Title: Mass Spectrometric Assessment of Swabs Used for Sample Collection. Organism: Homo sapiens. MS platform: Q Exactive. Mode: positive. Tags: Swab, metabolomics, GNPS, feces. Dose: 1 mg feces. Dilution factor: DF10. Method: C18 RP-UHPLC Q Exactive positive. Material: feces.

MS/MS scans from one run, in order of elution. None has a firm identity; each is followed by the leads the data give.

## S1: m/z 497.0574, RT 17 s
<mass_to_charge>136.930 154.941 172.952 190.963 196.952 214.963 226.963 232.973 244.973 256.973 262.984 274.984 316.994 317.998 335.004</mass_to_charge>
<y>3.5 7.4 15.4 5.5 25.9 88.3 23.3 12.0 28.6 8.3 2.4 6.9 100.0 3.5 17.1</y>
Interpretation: Likely inorganic or metal-containing ion. Confidence 0.80.

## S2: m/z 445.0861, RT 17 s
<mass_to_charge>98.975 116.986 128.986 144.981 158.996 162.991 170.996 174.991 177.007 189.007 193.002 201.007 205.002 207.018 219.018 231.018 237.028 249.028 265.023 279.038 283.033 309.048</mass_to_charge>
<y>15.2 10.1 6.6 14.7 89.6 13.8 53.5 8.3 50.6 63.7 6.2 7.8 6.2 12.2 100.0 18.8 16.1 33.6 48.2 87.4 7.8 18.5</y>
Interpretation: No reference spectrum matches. Ranked ion formulas (unconfirmed): C11H27O14P2+ 0.14. Precursor loses C6H12O6 to 265.023.

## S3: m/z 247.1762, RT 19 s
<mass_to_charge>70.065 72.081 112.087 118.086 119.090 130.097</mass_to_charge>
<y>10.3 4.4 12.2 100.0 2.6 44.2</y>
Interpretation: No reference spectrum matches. Ranked ion formulas (unconfirmed): C10H23N4O3+ 0.66. If right, neutral C10H22N4O3, [M+H]+. Under C10H23N4O3+: peaks explained: 130.097 C5H12N3O+, 118.086 C5H12NO2+, 112.087 C5H10N3+, 72.081 C4H10N+, 70.065 C4H8N+.

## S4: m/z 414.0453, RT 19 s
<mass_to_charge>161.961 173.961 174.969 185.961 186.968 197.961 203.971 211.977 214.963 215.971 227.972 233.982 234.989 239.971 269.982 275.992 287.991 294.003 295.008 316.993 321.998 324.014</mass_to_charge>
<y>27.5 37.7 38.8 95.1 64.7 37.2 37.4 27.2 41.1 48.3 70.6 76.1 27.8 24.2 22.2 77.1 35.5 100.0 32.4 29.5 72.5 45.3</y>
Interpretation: Likely inorganic or metal-containing ion. Confidence 0.80.

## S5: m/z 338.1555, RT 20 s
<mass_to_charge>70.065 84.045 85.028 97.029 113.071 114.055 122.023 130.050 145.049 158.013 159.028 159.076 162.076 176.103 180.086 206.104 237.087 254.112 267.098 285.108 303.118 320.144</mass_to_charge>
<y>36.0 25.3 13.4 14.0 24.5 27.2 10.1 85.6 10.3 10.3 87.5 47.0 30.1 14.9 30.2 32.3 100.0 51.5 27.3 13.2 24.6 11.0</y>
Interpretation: Best ion formula, uncertain: C12H24N3O8+. Confidence 0.55.
Peak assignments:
320.144: C12H22N3O7+ loss of H2O
303.118: C12H19N2O7+ loss of H2O + NH3
285.108: C12H17N2O6+ loss of 2 H2O + NH3
267.098: C12H15N2O5+ loss of H9NO3
254.112: C11H16N3O4+ loss of CH8O4
237.087: C11H13N2O4+
180.086: C6H14NO5+
176.103: C6H14N3O3+
162.076: C6H12NO4+
159.076: C6H11N2O3+
159.028: C4H5N3O4+•
145.049: C6H9O4+
130.050: C5H8NO3+
122.023: C6H4NO2+
114.055: C5H8NO2+
113.071: C5H9N2O+
97.029: C5H5O2+
85.028: C4H5O2+
84.045: C4H6NO+
70.065: C4H8N+

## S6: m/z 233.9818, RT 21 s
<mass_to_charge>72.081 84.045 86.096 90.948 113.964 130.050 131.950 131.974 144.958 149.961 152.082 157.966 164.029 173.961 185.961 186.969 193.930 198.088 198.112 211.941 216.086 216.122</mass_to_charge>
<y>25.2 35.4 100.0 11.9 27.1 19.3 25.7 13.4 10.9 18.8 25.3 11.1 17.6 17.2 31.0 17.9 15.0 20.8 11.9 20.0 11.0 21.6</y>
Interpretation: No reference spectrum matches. Formula: undetermined. Precursor loses C2H4O2 to 173.961.

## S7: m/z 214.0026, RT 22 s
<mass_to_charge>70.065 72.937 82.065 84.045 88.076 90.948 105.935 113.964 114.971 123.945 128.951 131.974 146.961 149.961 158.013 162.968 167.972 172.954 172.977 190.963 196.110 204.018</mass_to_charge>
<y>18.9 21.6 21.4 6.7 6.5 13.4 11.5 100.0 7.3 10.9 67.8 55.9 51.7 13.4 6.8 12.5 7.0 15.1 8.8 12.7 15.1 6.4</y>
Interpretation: Likely inorganic or metal-containing ion. Confidence 0.65.

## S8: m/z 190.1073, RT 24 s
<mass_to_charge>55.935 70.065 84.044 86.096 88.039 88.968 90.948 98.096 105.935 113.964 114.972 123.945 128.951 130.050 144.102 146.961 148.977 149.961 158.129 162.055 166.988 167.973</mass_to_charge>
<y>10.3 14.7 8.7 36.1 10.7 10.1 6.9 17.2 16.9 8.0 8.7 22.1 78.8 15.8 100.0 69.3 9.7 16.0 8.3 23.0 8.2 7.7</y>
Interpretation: Ion formula C8H16NO4+; adduct and structure open. A better scan would help confirm this. Much of the strong signal is not assigned to this ion.
